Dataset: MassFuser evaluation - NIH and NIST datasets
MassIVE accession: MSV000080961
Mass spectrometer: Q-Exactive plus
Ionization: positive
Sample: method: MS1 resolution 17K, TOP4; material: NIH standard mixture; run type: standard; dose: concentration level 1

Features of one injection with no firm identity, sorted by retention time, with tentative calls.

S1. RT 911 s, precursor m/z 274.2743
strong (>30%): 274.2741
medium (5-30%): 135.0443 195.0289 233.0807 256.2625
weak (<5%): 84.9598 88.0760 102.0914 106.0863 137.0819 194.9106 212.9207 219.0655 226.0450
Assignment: Composition C16H36NO2+; not identified further.

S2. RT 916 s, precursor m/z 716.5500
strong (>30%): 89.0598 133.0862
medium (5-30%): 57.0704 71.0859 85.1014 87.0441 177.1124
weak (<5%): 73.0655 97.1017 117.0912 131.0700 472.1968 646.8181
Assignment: [M+NH4]+ of C36H74O12; a weak lead is CCCCCCCCCCCCCCOCCOCCOCCOCCOCCOCCOCCOCCOCCOCCOCCO or something close to it. Class: Organooxygen compounds. Estimated probability 0.57.
Structure candidates for C36H74O12 [M+NH4]+, most likely first: CCCCCCCCCCCCCCOCCOCCOCCOCCOCCOCCOCCOCCOCCOCCOCCO, p=0.57 | something else, p=0.43

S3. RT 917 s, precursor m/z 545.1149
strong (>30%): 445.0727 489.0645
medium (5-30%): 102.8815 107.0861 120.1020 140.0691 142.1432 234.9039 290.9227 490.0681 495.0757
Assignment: Fragments with one fitting formula: 120.1020 C5H14NO2+, 107.0861 C8H11+.

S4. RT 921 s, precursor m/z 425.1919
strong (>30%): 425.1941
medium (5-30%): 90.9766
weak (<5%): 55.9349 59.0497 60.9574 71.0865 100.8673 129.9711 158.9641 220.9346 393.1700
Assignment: Composition C23H30NaO6+; not identified further. Another ion of the same compound would help confirm this.

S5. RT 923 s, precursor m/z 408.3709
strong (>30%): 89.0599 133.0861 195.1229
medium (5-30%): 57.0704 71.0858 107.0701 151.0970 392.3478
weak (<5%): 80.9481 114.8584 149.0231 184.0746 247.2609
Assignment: Likely formula C22H46O5 ([M+NH4]+, ion C22H50NO5+). Class: Organooxygen compounds. Estimated probability 0.83.
Structure candidates for C22H46O5 [M+NH4]+, most likely first: 2-[2-[2-(2-tetradecoxyethoxy)ethoxy]ethoxy]ethanol, CCCCCCCCCCCCCCOCCOCCOCCOCCO, p=0.30 | CCCCCCCCCCCCC(C)OCCOCCOCCOCCO (in silico), p=0.03 | something else, p=0.67

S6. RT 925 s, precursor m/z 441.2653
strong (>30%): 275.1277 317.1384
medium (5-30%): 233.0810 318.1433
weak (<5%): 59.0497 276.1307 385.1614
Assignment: Formula candidates: C27H37O5+ (score 0.25, explains 64%).

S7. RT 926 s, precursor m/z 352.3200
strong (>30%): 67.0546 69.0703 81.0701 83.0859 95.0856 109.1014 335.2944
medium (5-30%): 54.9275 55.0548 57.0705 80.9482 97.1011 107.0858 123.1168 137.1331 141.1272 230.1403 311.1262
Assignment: Losses from the precursor: NH3 to 335.2944. Likely formula C22H38O2 ([M+NH4]+, ion C22H42NO2+). Class: Fatty Acyls. Estimated probability 0.89.

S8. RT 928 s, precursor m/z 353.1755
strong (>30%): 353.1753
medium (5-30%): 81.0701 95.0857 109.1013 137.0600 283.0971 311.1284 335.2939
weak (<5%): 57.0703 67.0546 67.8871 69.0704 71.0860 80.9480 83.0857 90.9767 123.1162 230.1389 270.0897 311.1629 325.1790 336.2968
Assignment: Losses from the precursor: C3H6 to 311.1284. Fragments with one fitting formula: 109.1013 C8H13+, 95.0857 C7H11+, 83.0857 C6H11+, 81.0701 C6H9+, 67.0546 C5H7+. Formula candidates: C22H25O4+ (score 0.67, explains 76%).

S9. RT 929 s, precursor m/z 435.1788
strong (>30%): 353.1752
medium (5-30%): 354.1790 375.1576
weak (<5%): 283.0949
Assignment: Losses from the precursor: C2H4O2 to 375.1576. Formula candidates: C18H31N2O8S+ (score 0.12, explains 95%).

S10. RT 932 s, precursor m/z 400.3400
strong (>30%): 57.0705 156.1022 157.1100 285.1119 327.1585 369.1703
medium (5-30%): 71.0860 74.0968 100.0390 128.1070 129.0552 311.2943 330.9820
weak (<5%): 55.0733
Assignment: Fragments with one fitting formula: 156.1022 C8H14NO2+, 128.1070 C7H14NO+, 100.0390 C4H6NO2+, 74.0968 C4H12N+, 57.0705 C4H9+.

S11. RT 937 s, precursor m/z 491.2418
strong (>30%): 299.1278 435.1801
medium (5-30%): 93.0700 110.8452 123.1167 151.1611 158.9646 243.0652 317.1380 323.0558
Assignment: Losses from the precursor: C4H8 to 435.1801. Likely formula C30H34O6 ([M+H]+, ion C30H35O6+). Estimated probability 0.89.

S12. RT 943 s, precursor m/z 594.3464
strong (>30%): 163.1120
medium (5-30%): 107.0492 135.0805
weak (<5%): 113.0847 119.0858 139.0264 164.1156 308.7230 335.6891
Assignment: Fragments with one fitting formula: 163.1120 C11H15O+, 135.0805 C9H11O+, 107.0492 C7H7O+.

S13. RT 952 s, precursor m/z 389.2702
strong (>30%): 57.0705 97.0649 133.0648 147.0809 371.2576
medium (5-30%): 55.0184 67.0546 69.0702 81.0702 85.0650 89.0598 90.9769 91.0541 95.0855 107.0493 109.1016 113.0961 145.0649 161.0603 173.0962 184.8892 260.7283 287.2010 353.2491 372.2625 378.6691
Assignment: Best ion formula, uncertain: C24H37O4+. This scan alone may not settle the call. Estimated probability 0.82.

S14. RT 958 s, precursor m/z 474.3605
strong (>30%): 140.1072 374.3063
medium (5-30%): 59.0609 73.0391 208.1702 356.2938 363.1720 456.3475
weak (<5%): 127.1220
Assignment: Fragments with one fitting formula: 140.1072 C8H14NO+, 73.0391 C2H5N2O+, 59.0609 C2H7N2+.

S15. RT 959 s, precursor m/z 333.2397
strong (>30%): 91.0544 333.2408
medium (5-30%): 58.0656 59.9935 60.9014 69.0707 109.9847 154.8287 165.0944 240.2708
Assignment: Fragments with one fitting formula: 91.0544 C7H7+, 69.0707 C5H9+, 58.0656 C3H8N+. Often a marker: 91.0544 (benzyl or tropylium); isomers are possible. Formula candidates: C16H33N2O5+ (score 0.11, explains 48%).
